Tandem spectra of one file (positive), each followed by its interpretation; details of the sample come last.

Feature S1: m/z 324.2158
121.0246:2 149.0230:62[C8H5O3+] 201.0462:2 205.0855:24 279.0824:1 279.0986:2 279.1580:54[C16H23O4+] 289.1738:2 307.2371:2 324.2178:100[C18H30NO4+ precursor]
Annotation: Ion formula C18H30NO4+; adduct and structure open. This scan alone may not settle the call. tR 172 s.

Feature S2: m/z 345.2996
57.0722:4 81.0687:4[C6H9+] 95.0824:4 97.1002:2 98.9894:2 99.1238:3 109.1007:4 181.0116:4 241.0701:2 252.0465:3 253.2517:23[C17H33O+] 262.9789:5 277.2110:2 285.1694:12 285.1837:3 327.2187:3 327.2890:100[C20H39O3+] 328.0803:22 328.2867:3 328.3174:3 345.3025:35[C20H41O4+ precursor]
Annotation: Ion formula C20H41O4+; adduct and structure open. This scan alone may not settle the call. tR 187 s.

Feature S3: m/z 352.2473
59.0672:4 74.0972:100[C4H12N+] 149.0186:2 279.0875:5 335.0429:3 335.1953:6 335.3194:8 352.2472:99[C20H34NO4+ precursor]
Annotation: Ion formula C20H34NO4+; adduct and structure open. This scan alone may not settle the call. tR 188 s.

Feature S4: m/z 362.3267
57.0722:3 71.0877:2 81.0704:2 85.1019:2 95.0869:3 109.1009:3 253.2509:23[C17H33O+] 271.2650:6 327.2889:100[C20H39O3+] 345.2992:66[C20H41O4+] 362.3250:15[C20H44NO4+ precursor]
Annotation: Probably MG 17:0, C20H40O4, as [M+NH4]+. tR 188 s.

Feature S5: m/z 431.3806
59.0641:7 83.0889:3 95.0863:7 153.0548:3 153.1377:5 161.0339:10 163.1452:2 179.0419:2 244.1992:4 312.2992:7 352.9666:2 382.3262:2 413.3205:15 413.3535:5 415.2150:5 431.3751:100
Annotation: Small ions: 153.1377 C9H17N2+, 153.0548 C8H9O3+, 95.0863 C7H11+. tR 203 s.

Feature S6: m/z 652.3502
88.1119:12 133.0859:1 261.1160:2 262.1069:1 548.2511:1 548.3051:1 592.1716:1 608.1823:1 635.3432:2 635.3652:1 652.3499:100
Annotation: Small ions: 133.0859 C6H13O3+, 88.1119 C5H14N+. Formula candidates: C34H54NO9S+, score 0.10. tR 209 s.

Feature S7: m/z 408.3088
57.0719:3 71.0874:4 113.1329:4 149.0225:100[C8H5O3+] 167.0320:20 261.1460:3 279.1594:12[C16H23O4+] 391.2836:70[C24H39O4+]
Annotation: C24H42NO4+; most likely C24H38O4 as [M+NH4]+. No structure assigned. Class: Benzene and substituted derivatives. tR 213 s.
Candidates for C24H38O4 [M+NH4]+, with the chance of each: Bis(2-ethylhexyl) terephthalate, CCCCC(CC)COC(=O)c1ccc(C(=O)OCC(CC)CCCC)cc1 0.30 | bis(2-ethylhexyl) benzene-1,3-dicarboxylate, CCCCC(CC)COC(=O)c1cccc(C(=O)OCC(CC)CCCC)c1 0.09 | dioctyl benzene-1,4-dicarboxylate, CCCCCCCCOC(=O)c1ccc(C(=O)OCCCCCCCC)cc1 0.06 | bis(6-methylheptyl) benzene-1,3-dicarboxylate, CC(C)CCCCCOC(=O)c1cccc(C(=O)OCCCCCC(C)C)c1 0.04 | dioctyl benzene-1,3-dicarboxylate, CCCCCCCCOC(=O)c1cccc(C(=O)OCCCCCCCC)c1 0.04 | other 0.47

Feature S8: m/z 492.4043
102.1274:100[C6H16N+] 391.2677:2 433.2661:5 492.4045:74[C30H54NO4+ precursor]
Annotation: Best ion formula, uncertain: C30H54NO4+. This scan alone may not settle the call. tR 221 s.

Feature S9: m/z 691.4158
301.1389:32[C16H22NaO4+] 413.2665:100 631.5504:4 691.4147:41[C40H60NaO8+ precursor]
Annotation: Best ion formula, uncertain: C40H60NaO8+. tR 222 s.

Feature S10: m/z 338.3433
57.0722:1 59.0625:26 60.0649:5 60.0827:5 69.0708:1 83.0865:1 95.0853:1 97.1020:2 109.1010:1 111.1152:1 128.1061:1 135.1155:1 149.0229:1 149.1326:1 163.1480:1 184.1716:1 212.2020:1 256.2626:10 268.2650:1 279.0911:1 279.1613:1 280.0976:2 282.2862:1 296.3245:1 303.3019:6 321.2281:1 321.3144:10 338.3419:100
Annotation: Ion formula C22H44NO+; adduct and structure open. tR 252 s.

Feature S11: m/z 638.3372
223.0514:4[C11H12O3P+] 271.2052:4[C19H27O+] 279.1140:5[C15H20O3P+] 335.1768:8 453.1220:9[C21H27O7P2+] 509.1839:27[C25H35O7P2+] 565.2465:27[C29H43O7P2+] 621.3082:100[C33H51O7P2+] 638.3350:17[C33H54NO7P2+ precursor]
Annotation: Best ion formula, uncertain: C33H54NO7P2+. tR 277 s.
Candidates for C33H50O7P2 [M+NH4]+, with the chance of each: CC(C)(C)c1ccc(OP2OCC3(CO2)COP(=O)(Oc2ccc(C(C)(C)C)cc2C(C)(C)C)OC3)c(C(C)(C)C)c1 0.39 | other 0.61

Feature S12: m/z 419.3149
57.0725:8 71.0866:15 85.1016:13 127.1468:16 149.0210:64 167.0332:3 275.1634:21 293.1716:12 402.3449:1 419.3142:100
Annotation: Ion formula C26H43O4+; adduct and structure open. This scan alone may not settle the call. tR 281 s.

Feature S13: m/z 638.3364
215.1436:4[C15H19O+] 223.0519:6[C11H12O3P+] 241.1962:2 243.1752:2 271.2060:9[C19H27O+] 279.1146:8 335.1772:13 397.0609:4 433.1549:3 453.1223:11[C21H27O7P2+] 509.1844:24[C25H35O7P2+] 565.2468:33[C29H43O7P2+] 619.3341:3 621.3096:100[C33H51O7P2+] 622.3575:4 622.7504:5 622.9487:5 623.1348:4 623.3204:4 623.5323:2 638.3360:10[C33H54NO7P2+ precursor]
Annotation: Best ion formula, uncertain: C33H54NO7P2+. tR 287 s.
Candidates for C33H50O7P2 [M+NH4]+, with the chance of each: CC(C)(C)c1ccc(OP2OCC3(CO2)COP(=O)(Oc2ccc(C(C)(C)C)cc2C(C)(C)C)OC3)c(C(C)(C)C)c1 0.39 | other 0.61

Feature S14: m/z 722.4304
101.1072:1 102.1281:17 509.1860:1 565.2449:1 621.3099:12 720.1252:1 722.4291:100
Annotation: Small ions: 102.1281 C6H16N+. Formula candidates: C35H64NO14+, score 0.24. tR 291 s.

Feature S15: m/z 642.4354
105.0698:11[C8H9+] 385.2949:6[C22H41O5+] 505.3495:7[C30H49O6+] 519.3321:4 625.4092:100[C38H57O7+] 642.4364:57[C38H60NO7+ precursor]
Annotation: Best ion formula, uncertain: C38H60NO7+. tR 298 s.
Candidates for C38H56O7 [M+NH4]+, with the chance of each: CCCCCCCCCCCCCCCC(=O)OCC(O)C1OC(c2ccc(C)cc2)OC2COC(c3ccc(C)cc3)OC21 (in silico) 0.10 | other 0.90

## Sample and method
Organism or sample type: Mus musculus
Sample metadata: time: 16 weeks of age; strain: C57BL/6; treatment: control diet; material: sciatic nerve
Study: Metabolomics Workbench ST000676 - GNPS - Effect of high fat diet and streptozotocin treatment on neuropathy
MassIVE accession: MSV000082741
